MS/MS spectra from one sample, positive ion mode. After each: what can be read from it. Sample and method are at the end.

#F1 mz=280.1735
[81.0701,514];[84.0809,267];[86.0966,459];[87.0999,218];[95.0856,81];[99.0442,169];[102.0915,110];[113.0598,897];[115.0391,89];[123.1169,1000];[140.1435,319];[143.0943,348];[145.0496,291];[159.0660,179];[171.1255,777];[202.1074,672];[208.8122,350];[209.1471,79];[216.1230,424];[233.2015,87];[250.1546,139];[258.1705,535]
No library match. No formula scored well. Low-mass fragments fit 140.1435 C9H18N+, 123.1169 C9H15+, 102.0915 C5H12NO+, 95.0856 C7H11+, 86.0966 C5H12N+, 84.0809 C5H10N+, 81.0701 C6H9+. Retention 149 s.

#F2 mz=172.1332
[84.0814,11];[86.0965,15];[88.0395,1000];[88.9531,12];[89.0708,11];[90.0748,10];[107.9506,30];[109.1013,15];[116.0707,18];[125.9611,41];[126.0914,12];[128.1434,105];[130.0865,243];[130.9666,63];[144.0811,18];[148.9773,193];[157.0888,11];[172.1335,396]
Likely formula C9H17NO2 ([M+H]+, ion C9H18NO2+). Estimated probability 0.81. Retention 194 s.
Peak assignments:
  m/z 88.0395 C3H6NO2+ (loss of C6H12)
  m/z 128.1434 C8H18N+ (loss of CO2)
  m/z 130.0865 C6H12NO2+ (loss of C3H6)
  m/z 172.1335 C9H18NO2+ (precursor)

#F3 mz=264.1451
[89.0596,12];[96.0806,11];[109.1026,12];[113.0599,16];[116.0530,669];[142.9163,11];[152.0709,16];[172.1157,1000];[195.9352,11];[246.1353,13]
Best ion formula, uncertain: C12H26NOS2+. Estimated probability 0.71. Retention 301 s.
Possible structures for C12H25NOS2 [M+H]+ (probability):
  0.17 1-methoxyethyl N,N-dibutylcarbamodithioate, CCCCN(CCCC)C(=S)SC(C)OC
  0.07 2-hydroxypropyl N,N-dibutylcarbamodithioate, CCCCN(CCCC)C(=S)SCC(C)O
  0.76 other
Peak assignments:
  m/z 116.0530 C5H10NS+
  m/z 172.1157 C9H18NS+ (loss of C3H8OS)

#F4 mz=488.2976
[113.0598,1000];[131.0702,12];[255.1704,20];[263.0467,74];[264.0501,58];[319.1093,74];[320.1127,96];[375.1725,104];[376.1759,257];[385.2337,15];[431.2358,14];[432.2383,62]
Best ion formula, uncertain: C26H43NNaO6+. This ion alone may not settle the call. Estimated probability 0.68. Retention 376 s.
Peak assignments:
  m/z 113.0598 C6H9O2+

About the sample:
Organism or sample type: Homo sapiens
Acquired on: Q Exactive
Material: tooth powder
Method: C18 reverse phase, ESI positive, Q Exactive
Extract: methanol-water (1:1)
Clinical group: no disease reported
Study: phase2 1000 teeth
MassIVE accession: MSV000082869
